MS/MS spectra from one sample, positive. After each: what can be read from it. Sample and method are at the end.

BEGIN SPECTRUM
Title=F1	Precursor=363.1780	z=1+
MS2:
MZ: 363.1771; rel: 100; ion: C20H27O6+ precursor
MZ: 345.1673; rel: 45; ion: C20H25O5+ (loss of H2O)
MZ: 285.1464; rel: 40
MZ: 303.1567; rel: 35
MZ: 243.1367; rel: 31; ion: C16H19O2+ (loss of C4H8O4)
MZ: 317.1726; rel: 31; ion: C19H25O4+ (loss of CH2O2)
MZ: 331.1524; rel: 28; ion: C19H23O5+ (loss of CH4O)
MZ: 229.1211; rel: 28; ion: C15H17O2+ (loss of C5H10O4)
MZ: 299.1617; rel: 27
MZ: 257.1523; rel: 27; ion: C17H21O2+ (loss of C3H6O4)
MZ: 271.1310; rel: 27; ion: C17H19O3+ (loss of C3H8O3)
MZ: 257.1153; rel: 27
MZ: 243.1001; rel: 27; ion: C15H15O3+ (loss of C5H12O3)
MZ: 303.1201; rel: 26
END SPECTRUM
Likely formula C20H26O6 ([M+H]+, ion C20H27O6+). tR 7.8 min.

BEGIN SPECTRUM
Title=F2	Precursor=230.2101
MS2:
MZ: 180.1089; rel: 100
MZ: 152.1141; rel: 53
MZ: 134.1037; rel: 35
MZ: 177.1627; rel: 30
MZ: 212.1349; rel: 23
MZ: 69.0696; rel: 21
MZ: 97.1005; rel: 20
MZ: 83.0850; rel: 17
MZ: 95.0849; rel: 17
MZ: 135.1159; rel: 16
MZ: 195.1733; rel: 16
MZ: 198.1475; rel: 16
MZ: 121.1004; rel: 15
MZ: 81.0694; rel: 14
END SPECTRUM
Ion formula C13H28NO2+; adduct and structure open. Some main peaks are unassigned, so the spectrum may be mixed. tR 7.7 min.

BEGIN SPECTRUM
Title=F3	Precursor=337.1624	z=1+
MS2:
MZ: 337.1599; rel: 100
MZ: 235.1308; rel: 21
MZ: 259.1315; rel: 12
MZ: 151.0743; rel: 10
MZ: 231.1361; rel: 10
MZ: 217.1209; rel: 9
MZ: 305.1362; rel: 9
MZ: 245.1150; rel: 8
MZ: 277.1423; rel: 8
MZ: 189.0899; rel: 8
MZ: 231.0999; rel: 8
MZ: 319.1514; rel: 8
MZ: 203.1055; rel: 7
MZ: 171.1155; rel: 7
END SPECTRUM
Losses from the precursor: H2O to 319.1514, CH4O to 305.1362, C2H4O2 to 277.1423. No confident formula. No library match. tR 8.1 min.

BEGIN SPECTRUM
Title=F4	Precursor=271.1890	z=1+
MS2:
MZ: 149.1315; rel: 100; ion: C11H17+ (loss of C4H10O4)
MZ: 109.1005; rel: 86; ion: C8H13+ (loss of C7H14O4)
MZ: 189.1626; rel: 33; ion: C14H21+ (loss of CH6O4)
MZ: 95.0849; rel: 29; ion: C7H11+ (loss of C8H16O4)
MZ: 107.0849; rel: 29; ion: C8H11+ (loss of C7H16O4)
MZ: 119.0847; rel: 26; ion: C9H11+ (loss of C6H16O4)
MZ: 83.0849; rel: 23; ion: C6H11+ (loss of C9H16O4)
MZ: 133.1002; rel: 23; ion: C10H13+ (loss of C5H14O4)
MZ: 69.0695; rel: 23; ion: C5H9+
MZ: 217.1574; rel: 20; ion: C15H21O+ (loss of 3 H2O)
MZ: 211.1108; rel: 20
MZ: 121.1004; rel: 19; ion: C9H13+ (loss of C6H14O4)
MZ: 115.0746; rel: 19; ion: C6H11O2+ (loss of C9H16O2)
MZ: 183.1160; rel: 18; ion: C14H15+ (loss of CH12O4)
END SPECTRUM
Likely formula C15H26O4 ([M+H]+, ion C15H27O4+). tR 7.8 min.

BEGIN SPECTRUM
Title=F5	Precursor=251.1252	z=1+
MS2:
MZ: 251.1239; rel: 100; ion: C12H20NaO4+ precursor
MZ: 191.1054; rel: 32; ion: C12H15O2+ (loss of H5NaO2)
MZ: 147.0794; rel: 11; ion: C10H11O+ (loss of C2H9NaO3)
MZ: 163.1108; rel: 11; ion: C11H15O+ (loss of CH5NaO3)
MZ: 219.0999; rel: 10
MZ: 173.0950; rel: 9; ion: C12H13O+ (loss of H7NaO3)
MZ: 145.1002; rel: 8; ion: C11H13+ (loss of CH7NaO4)
MZ: 205.1211; rel: 7
MZ: 131.0847; rel: 7; ion: C10H11+ (loss of C2H9NaO4)
MZ: 233.1519; rel: 6
MZ: 177.0899; rel: 6; ion: C11H13O2+ (loss of CH7NaO2)
MZ: 149.0950; rel: 6; ion: C10H13O+ (loss of C2H7NaO3)
MZ: 191.0692; rel: 6
MZ: 121.0639; rel: 5; ion: C8H9O+ (loss of C4H11NaO3)
END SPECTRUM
Likely formula C12H20O4 ([M+Na]+, ion C12H20NaO4+). This scan alone may not settle the call. tR 7.7 min.

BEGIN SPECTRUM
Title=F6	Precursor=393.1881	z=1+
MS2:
MZ: 393.1884; rel: 100; ion: C21H29O7+ precursor
MZ: 315.1571; rel: 48; ion: C19H23O4+ (loss of C2H6O3)
MZ: 375.1811; rel: 37
MZ: 255.1362; rel: 33; ion: C17H19O2+ (loss of C4H10O5)
MZ: 315.1206; rel: 31; ion: C18H19O5+ (loss of C3H10O2)
MZ: 361.1642; rel: 31; ion: C20H25O6+ (loss of CH4O)
MZ: 301.1415; rel: 31; ion: C18H21O4+ (loss of C3H8O3)
MZ: 241.1208; rel: 31; ion: C16H17O2+ (loss of C5H12O5)
MZ: 333.1329; rel: 30; ion: C18H21O6+ (loss of C3H8O)
MZ: 333.1667; rel: 30
MZ: 283.1313; rel: 30; ion: C18H19O3+ (loss of C3H10O4)
MZ: 343.1518; rel: 30; ion: C20H23O5+ (loss of CH6O2)
MZ: 297.1457; rel: 29
MZ: 269.1510; rel: 29
END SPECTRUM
Likely formula C21H28O7 ([M+H]+, ion C21H29O7+). tR 7.7 min.

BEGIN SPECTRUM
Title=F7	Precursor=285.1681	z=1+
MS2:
MZ: 249.1469; rel: 100; ion: C15H21O3+ (loss of 2 H2O)
MZ: 207.1366; rel: 62; ion: C13H19O2+ (loss of C2H6O3)
MZ: 267.1578; rel: 39; ion: C15H23O4+ (loss of H2O)
MZ: 235.1312; rel: 38; ion: C14H19O3+ (loss of CH6O2)
MZ: 57.0698; rel: 26; ion: C4H9+
MZ: 111.0798; rel: 23; ion: C7H11O+ (loss of C8H14O4)
MZ: 189.1262; rel: 20; ion: C13H17O+ (loss of C2H8O4)
MZ: 217.1208; rel: 19; ion: C14H17O2+ (loss of CH8O3)
MZ: 253.1424; rel: 17; ion: C14H21O4+ (loss of CH4O)
MZ: 165.0901; rel: 16; ion: C10H13O2+ (loss of C5H12O3)
MZ: 171.1159; rel: 15; ion: C13H15+ (loss of C2H10O5)
MZ: 143.0693; rel: 15; ion: C7H11O3+ (loss of C8H14O2)
MZ: 69.0696; rel: 14; ion: C5H9+
MZ: 211.0950; rel: 12; ion: C11H15O4+ (loss of C4H10O)
END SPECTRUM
Likely formula C15H24O5 ([M+H]+, ion C15H25O5+). tR 8.1 min.
Chance of each structure for C15H24O5 [M+H]+: 14% Dihydroartemisinin, CC1CCC2C(C)C(O)OC3OC4(C)CCC1C32OO4; 3% CC(C)(C)C1(O)CC2OCCC23COC2OCC(O)C231; 83% not listed

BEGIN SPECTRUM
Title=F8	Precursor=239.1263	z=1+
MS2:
MZ: 59.0491; rel: 100; ion: C3H7O+ (loss of C10H12O3)
MZ: 105.0328; rel: 86; ion: C7H5O+ (loss of C6H14O3)
MZ: 163.0743; rel: 76; ion: C10H11O2+ (loss of C3H8O2)
MZ: 179.1054; rel: 22; ion: C11H15O2+ (loss of C2H4O2)
MZ: 133.1003; rel: 15; ion: C10H13+ (loss of C3H6O4)
MZ: 109.0642; rel: 15; ion: C7H9O+ (loss of C6H10O3)
MZ: 221.1516; rel: 15
MZ: 161.0949; rel: 14; ion: C11H13O+ (loss of C2H6O3)
MZ: 57.0334; rel: 14; ion: C3H5O+ (loss of C10H14O3)
MZ: 119.0847; rel: 13; ion: C9H11+ (loss of C4H8O4)
MZ: 207.1008; rel: 13; ion: C12H15O3+ (loss of CH4O)
MZ: 123.0796; rel: 12; ion: C8H11O+ (loss of C5H8O3)
MZ: 107.0848; rel: 10; ion: C8H11+ (loss of C5H8O4)
MZ: 179.0697; rel: 10; ion: C10H11O3+ (loss of C3H8O)
END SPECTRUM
Likely formula C13H18O4 ([M+H]+, ion C13H19O4+). Likely class: Benzene and substituted derivatives. tR 7.8 min.

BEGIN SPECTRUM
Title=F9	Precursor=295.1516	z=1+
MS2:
MZ: 295.1497; rel: 100; ion: C14H24NaO5+ precursor
MZ: 235.1301; rel: 25; ion: C12H20NaO3+ (loss of C2H4O2)
MZ: 217.1211; rel: 23; ion: C14H17O2+ (loss of H7NaO3)
MZ: 277.1409; rel: 18; ion: C14H22NaO4+ (loss of H2O)
MZ: 263.1259; rel: 18
MZ: 203.1055; rel: 16; ion: C13H15O2+ (loss of CH9NaO3)
MZ: 133.1004; rel: 15; ion: C10H13+ (loss of C4H11NaO5)
MZ: 249.1459; rel: 15; ion: C13H22NaO3+ (loss of CH2O2)
MZ: 175.1108; rel: 15; ion: C12H15O+ (loss of C2H9NaO4)
MZ: 207.1346; rel: 14; ion: C11H20NaO2+ (loss of C3H4O3)
MZ: 161.0951; rel: 14; ion: C11H13O+ (loss of C3H11NaO4)
MZ: 189.0900; rel: 13; ion: C12H13O2+ (loss of C2H11NaO3)
MZ: 119.0849; rel: 13; ion: C9H11+ (loss of C5H13NaO5)
MZ: 189.1264; rel: 12; ion: C13H17O+ (loss of CH7NaO4)
END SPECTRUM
Ion formula probably C14H24NaO5+. This ion alone may not settle the call. tR 7.8 min.

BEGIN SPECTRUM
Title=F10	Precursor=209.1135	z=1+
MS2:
MZ: 209.1139; rel: 100; ion: C10H18NaO3+ precursor
MZ: 149.0951; rel: 37; ion: C10H13O+ (loss of H5NaO2)
MZ: 107.0849; rel: 34; ion: C8H11+ (loss of C2H7NaO3)
MZ: 121.1004; rel: 30; ion: C9H13+ (loss of CH5NaO3)
MZ: 135.1158; rel: 22; ion: C10H15+ (loss of H3NaO3)
MZ: 131.0847; rel: 22; ion: C10H11+ (loss of H7NaO3)
MZ: 149.1315; rel: 20
MZ: 93.0693; rel: 19; ion: C7H9+ (loss of C3H9NaO3)
MZ: 135.0796; rel: 19; ion: C9H11O+ (loss of CH7NaO2)
MZ: 191.1419; rel: 17
MZ: 133.1003; rel: 15; ion: C10H13+ (loss of H5NaO3)
MZ: 163.1107; rel: 14
MZ: 81.0693; rel: 14; ion: C6H9+ (loss of C4H9NaO3)
MZ: 151.1110; rel: 12; ion: C10H15O+ (loss of H3NaO2)
END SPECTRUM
Likely formula C10H18O3 ([M+Na]+, ion C10H18NaO3+). tR 8.0 min.

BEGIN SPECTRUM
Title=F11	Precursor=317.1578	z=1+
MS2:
MZ: 141.0537; rel: 100; ion: C7H9O3+ (loss of C8H16O4)
MZ: 243.1199; rel: 99
MZ: 187.0590; rel: 89; ion: C8H11O5+ (loss of C7H14O2)
MZ: 57.0698; rel: 37; ion: C4H9+
MZ: 159.0642; rel: 36; ion: C7H11O4+ (loss of C8H14O3)
MZ: 299.1620; rel: 25
MZ: 271.1673; rel: 21
MZ: 250.1504; rel: 17
MZ: 299.1255; rel: 17
MZ: 257.1363; rel: 17
MZ: 97.0641; rel: 16; ion: C6H9O+
MZ: 257.1144; rel: 16
MZ: 229.1210; rel: 16
MZ: 183.1154; rel: 14; ion: C14H15+ (loss of CH10O7)
END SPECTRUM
Likely formula C15H24O7 ([M+H]+, ion C15H25O7+). tR 7.9 min.

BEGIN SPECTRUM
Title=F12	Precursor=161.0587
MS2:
MZ: 105.0328; rel: 100; ion: C7H5O+ benzoyl
MZ: 133.0639; rel: 77; ion: C9H9O+ (loss of CO)
MZ: 161.0586; rel: 65; ion: C10H9O2+ precursor
MZ: 115.0535; rel: 19; ion: C9H7+ (loss of CH2O2)
MZ: 105.0692; rel: 18; ion: C8H9+ (loss of C2O2)
MZ: 117.0691; rel: 11; ion: C9H9+ (loss of CO2)
MZ: 133.1001; rel: 9
MZ: 119.0848; rel: 7
MZ: 91.0536; rel: 4; ion: C7H7+ (loss of C3H2O2)
MZ: 98.9835; rel: 3
MZ: 143.0846; rel: 3
MZ: 103.0535; rel: 3
MZ: 62.9994; rel: 2
END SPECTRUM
[M+H-H2O]+ of C10H10O3, probably 3-Benzoylpropionic acid, O=C(O)CCC(=O)c1ccccc1. tR 7.7 min.
Chance of each structure for C10H10O3 [M+H-H2O]+: 73% 3-Benzoylpropionic acid, O=C(O)CCC(=O)c1ccccc1; 27% not listed

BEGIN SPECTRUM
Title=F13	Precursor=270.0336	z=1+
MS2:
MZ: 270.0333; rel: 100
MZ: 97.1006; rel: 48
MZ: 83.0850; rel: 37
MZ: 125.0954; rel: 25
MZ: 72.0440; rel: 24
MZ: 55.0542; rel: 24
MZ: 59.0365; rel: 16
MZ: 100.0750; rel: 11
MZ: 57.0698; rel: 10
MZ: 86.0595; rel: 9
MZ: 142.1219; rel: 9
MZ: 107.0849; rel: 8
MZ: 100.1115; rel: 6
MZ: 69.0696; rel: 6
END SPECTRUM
Low-mass fragments fit 72.0440 C3H6NO+, 69.0696 C5H9+, 57.0698 C4H9+, 55.0542 C4H7+. Tentative formulas, best first: C12H13ClNO2S+ (score 0.32, explains 92%). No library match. tR 7.9 min.

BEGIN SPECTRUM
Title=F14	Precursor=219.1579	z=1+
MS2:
MZ: 157.1213; rel: 100; ion: C9H17O2+ (loss of C2H6O2)
MZ: 159.1158; rel: 14
MZ: 201.0895; rel: 13
MZ: 85.1006; rel: 13; ion: C6H13+ (loss of C5H10O4)
MZ: 159.0796; rel: 9
MZ: 113.0953; rel: 9; ion: C7H13O+ (loss of C4H10O3)
MZ: 131.0848; rel: 7; ion: C10H11+ (loss of CH12O4)
MZ: 145.1003; rel: 7
MZ: 173.0953; rel: 6
MZ: 173.1314; rel: 6
MZ: 177.0900; rel: 6
MZ: 145.0638; rel: 6
MZ: 191.1054; rel: 5
MZ: 57.0699; rel: 4
END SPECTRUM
Tentatively 2-(2-hydroxyethoxy)ethyl heptanoate, CCCCCCC(=O)OCCOCCO or a related isomer (C11H22O4, [M+H]+). Likely class: Fatty Acyls. tR 8.0 min.
Chance of each structure for C11H22O4 [M+H]+: 41% 2-(2-hydroxyethoxy)ethyl heptanoate, CCCCCCC(=O)OCCOCCO; 59% not listed

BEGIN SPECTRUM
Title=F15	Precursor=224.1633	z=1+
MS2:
MZ: 224.1630; rel: 100; ion: C13H22NO2+ precursor
MZ: 206.1526; rel: 60; ion: C13H20NO+ (loss of H2O)
MZ: 164.1057; rel: 17; ion: C10H14NO+ (loss of C3H8O)
MZ: 166.0849; rel: 7; ion: C9H12NO2+ (loss of C4H10)
MZ: 155.9736; rel: 5
MZ: 178.1208; rel: 4
MZ: 200.9710; rel: 4
MZ: 177.9552; rel: 3
MZ: 152.1058; rel: 3; ion: C9H14NO+ (loss of C4H8O)
MZ: 163.0979; rel: 3
MZ: 150.0897; rel: 2
MZ: 136.0751; rel: 2
MZ: 156.9815; rel: 2
MZ: 180.1365; rel: 1
END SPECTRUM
Ion formula probably C13H22NO2+. This scan alone may not settle the call. tR 8.1 min.

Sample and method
Source given for the study: environmental samples
Sample: extract: PPL solid-phase extraction; method: laboratory 16; material: marine dissolved organic matter, PPL extract
Dataset: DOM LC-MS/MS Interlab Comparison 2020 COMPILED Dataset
